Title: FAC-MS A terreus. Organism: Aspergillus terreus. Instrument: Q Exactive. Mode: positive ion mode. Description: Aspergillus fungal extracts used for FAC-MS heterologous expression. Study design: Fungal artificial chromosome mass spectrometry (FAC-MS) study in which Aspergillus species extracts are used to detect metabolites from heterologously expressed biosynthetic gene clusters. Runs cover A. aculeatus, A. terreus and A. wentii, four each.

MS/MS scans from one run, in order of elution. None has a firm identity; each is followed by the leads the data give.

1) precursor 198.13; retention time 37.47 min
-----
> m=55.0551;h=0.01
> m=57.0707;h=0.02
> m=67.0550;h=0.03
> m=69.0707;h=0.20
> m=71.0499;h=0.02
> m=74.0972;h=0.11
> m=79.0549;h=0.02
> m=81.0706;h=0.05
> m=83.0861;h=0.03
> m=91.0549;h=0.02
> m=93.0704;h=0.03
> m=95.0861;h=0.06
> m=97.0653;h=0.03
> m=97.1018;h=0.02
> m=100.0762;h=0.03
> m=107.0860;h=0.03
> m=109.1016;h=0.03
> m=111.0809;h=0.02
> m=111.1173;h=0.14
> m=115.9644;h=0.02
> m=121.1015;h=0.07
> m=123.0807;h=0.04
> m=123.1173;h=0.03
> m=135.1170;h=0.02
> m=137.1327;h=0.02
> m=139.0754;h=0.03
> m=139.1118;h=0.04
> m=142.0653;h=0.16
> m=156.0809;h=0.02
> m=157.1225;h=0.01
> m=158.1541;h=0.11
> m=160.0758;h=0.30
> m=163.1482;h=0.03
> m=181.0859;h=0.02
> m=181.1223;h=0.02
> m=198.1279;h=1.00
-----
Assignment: Low-mass fragments fit 137.1327 C10H17+, 135.1170 C10H15+, 123.1173 C9H15+, 121.1015 C9H13+, 111.1173 C8H15+, 109.1016 C8H13+, 107.0860 C8H11+, 97.1018 C7H13+, 95.0861 C7H11+, 93.0704 C7H9+, 83.0861 C6H11+.

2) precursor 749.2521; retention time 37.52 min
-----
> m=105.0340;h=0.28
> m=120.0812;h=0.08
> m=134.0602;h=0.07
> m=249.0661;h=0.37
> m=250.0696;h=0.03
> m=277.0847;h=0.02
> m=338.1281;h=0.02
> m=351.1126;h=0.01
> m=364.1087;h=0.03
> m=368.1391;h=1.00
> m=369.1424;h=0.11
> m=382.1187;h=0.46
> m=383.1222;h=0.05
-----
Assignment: Low-mass fragments fit 120.0812 C8H10N+.

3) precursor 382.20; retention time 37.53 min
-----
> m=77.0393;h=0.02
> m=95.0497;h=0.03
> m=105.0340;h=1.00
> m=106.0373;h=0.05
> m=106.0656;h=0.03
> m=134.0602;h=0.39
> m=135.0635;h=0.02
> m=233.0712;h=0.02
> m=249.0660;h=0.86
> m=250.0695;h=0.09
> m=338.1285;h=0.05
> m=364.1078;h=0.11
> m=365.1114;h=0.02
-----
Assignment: No confident match or formula.

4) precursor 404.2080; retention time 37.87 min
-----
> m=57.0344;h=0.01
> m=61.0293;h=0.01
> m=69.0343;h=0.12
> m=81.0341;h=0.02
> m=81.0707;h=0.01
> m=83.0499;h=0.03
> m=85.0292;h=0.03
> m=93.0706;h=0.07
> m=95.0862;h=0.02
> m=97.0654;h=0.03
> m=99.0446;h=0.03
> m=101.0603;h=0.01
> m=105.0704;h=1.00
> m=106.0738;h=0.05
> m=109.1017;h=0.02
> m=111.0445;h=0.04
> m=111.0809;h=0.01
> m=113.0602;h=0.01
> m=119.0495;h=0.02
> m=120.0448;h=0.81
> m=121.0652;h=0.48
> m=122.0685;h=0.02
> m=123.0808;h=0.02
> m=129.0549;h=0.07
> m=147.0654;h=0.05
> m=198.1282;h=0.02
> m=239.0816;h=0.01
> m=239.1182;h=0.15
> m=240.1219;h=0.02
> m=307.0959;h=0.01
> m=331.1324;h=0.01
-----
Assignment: Low-mass fragments fit 129.0549 C6H9O3+, 121.0652 C8H9O+, 105.0704 C8H9+.

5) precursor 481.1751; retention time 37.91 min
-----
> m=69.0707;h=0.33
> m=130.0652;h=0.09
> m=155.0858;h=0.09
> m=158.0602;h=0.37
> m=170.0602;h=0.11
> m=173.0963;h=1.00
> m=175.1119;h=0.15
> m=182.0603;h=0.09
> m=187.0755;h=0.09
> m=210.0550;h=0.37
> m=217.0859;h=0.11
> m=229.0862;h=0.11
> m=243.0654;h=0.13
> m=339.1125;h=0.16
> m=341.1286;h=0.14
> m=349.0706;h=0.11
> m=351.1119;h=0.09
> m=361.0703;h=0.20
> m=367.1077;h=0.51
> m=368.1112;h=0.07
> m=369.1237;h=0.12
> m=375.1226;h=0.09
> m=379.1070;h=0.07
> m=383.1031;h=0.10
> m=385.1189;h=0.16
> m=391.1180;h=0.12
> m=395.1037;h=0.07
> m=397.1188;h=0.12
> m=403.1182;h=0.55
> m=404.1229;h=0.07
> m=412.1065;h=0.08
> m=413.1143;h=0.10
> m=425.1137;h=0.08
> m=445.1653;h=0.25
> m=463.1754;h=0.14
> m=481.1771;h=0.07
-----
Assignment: Low-mass fragments fit 155.0858 C12H11+, 130.0652 C9H8N+.

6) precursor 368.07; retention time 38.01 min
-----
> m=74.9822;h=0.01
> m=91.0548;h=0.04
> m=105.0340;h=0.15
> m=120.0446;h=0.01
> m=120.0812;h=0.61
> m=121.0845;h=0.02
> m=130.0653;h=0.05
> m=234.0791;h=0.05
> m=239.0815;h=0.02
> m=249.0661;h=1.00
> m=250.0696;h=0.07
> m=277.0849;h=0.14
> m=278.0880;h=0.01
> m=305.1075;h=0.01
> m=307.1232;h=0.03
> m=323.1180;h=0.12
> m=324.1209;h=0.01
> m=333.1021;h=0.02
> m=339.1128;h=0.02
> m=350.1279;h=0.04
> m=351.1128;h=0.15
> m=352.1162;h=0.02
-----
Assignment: Low-mass fragments fit 130.0653 C9H8N+, 120.0812 C8H10N+.

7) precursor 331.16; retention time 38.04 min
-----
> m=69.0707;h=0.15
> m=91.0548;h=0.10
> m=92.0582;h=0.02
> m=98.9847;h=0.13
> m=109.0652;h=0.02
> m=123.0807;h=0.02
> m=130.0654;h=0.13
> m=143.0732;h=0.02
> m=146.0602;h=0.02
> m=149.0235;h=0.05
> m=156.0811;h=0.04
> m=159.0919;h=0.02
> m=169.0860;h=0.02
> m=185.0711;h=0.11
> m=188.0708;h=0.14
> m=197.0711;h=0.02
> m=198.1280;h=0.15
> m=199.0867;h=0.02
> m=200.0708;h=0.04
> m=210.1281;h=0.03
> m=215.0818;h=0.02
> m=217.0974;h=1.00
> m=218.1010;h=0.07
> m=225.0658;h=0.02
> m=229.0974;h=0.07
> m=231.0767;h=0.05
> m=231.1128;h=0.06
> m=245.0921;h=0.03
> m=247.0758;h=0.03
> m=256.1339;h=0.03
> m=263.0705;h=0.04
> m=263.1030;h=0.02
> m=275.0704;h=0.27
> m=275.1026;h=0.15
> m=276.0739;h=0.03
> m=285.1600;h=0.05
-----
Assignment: Low-mass fragments fit 130.0654 C9H8N+, 91.0548 C7H7+.

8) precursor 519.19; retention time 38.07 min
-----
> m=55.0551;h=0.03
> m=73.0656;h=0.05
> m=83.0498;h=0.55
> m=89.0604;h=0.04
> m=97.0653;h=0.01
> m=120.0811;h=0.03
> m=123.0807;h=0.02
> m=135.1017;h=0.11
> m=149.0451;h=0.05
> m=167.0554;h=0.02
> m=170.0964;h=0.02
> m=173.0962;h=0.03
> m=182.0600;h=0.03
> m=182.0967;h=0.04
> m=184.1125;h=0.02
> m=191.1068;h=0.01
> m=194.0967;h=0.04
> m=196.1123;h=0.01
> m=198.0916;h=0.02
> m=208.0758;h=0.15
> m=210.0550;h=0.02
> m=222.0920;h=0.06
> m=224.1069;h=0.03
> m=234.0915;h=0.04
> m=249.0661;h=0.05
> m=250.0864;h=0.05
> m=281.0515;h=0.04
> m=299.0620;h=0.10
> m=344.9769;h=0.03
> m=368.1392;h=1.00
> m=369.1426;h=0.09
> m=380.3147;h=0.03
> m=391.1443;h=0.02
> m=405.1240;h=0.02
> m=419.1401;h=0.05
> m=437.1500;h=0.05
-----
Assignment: Low-mass fragments fit 149.0451 C5H9O5+, 135.1017 C6H15O3+.

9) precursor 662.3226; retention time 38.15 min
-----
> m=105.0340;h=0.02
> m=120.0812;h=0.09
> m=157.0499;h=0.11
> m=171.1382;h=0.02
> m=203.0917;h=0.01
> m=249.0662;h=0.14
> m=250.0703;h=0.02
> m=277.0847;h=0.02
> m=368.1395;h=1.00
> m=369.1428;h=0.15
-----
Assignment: Low-mass fragments fit 157.0499 C7H9O4+, 120.0812 C8H10N+.

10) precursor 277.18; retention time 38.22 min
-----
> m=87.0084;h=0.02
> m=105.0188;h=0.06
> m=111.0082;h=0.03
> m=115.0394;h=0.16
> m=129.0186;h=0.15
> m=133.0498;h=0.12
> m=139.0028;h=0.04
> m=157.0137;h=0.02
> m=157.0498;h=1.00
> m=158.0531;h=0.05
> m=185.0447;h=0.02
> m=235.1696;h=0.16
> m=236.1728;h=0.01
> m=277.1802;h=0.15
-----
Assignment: Low-mass fragments fit 115.0394 C5H7O3+.

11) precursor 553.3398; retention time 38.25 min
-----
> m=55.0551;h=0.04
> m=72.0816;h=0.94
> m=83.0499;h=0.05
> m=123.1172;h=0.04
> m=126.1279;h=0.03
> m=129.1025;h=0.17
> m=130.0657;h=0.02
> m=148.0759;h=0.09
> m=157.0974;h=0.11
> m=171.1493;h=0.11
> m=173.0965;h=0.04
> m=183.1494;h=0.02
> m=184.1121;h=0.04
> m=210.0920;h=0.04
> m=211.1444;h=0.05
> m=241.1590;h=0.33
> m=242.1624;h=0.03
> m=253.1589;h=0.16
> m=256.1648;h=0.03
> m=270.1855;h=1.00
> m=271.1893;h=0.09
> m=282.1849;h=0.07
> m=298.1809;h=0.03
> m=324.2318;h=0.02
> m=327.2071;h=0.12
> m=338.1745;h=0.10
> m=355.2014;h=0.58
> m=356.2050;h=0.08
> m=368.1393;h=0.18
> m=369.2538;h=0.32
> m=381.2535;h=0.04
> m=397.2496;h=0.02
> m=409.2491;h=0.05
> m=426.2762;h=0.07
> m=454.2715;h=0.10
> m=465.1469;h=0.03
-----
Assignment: Low-mass fragments fit 171.1493 C9H19N2O+, 157.0974 C7H13N2O2+, 129.1025 C6H13N2O+.

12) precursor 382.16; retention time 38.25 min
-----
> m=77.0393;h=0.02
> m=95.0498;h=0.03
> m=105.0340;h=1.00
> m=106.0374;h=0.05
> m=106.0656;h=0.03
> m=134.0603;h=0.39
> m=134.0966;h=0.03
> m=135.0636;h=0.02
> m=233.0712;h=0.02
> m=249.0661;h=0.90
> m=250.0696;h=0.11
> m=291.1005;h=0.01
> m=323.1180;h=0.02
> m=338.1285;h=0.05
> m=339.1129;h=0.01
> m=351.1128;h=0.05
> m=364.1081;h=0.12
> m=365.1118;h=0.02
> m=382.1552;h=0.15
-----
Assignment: No annotation.

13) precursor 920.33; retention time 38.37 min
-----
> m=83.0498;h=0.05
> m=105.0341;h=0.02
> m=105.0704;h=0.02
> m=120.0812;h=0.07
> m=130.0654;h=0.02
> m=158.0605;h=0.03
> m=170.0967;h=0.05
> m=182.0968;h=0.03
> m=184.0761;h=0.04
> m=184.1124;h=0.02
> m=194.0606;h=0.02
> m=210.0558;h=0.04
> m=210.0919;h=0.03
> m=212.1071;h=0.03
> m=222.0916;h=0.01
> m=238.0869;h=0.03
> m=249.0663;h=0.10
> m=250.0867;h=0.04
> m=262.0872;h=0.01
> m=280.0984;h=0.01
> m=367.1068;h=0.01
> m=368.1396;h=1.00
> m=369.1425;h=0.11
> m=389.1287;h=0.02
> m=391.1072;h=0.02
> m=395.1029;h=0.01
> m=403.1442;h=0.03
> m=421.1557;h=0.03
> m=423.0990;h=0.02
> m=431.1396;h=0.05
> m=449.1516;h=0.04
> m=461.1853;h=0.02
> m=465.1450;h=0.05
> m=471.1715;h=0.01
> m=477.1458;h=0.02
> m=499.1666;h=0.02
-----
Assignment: Low-mass fragments fit 170.0967 C12H12N+, 120.0812 C8H10N+.

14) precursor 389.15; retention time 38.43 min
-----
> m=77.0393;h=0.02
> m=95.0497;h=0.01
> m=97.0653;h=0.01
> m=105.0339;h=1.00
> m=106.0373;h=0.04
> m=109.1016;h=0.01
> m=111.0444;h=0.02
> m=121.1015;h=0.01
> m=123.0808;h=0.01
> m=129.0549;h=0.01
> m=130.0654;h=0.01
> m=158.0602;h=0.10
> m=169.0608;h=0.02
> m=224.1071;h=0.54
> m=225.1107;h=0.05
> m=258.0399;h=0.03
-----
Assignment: Not annotated.

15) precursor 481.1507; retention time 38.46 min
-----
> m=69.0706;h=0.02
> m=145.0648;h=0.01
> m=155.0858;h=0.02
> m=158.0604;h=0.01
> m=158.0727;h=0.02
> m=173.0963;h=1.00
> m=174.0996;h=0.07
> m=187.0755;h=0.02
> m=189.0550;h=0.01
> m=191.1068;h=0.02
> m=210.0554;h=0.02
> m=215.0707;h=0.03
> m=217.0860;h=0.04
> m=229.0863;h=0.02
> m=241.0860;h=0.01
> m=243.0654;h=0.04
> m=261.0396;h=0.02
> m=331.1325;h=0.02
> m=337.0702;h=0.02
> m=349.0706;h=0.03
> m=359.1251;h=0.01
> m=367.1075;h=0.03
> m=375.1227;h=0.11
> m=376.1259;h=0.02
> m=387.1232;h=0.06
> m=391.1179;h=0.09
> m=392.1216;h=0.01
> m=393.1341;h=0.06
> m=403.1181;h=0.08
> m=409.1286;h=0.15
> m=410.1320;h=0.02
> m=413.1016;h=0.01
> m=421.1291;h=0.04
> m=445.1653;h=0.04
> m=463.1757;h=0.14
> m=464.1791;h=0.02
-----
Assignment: Not annotated.
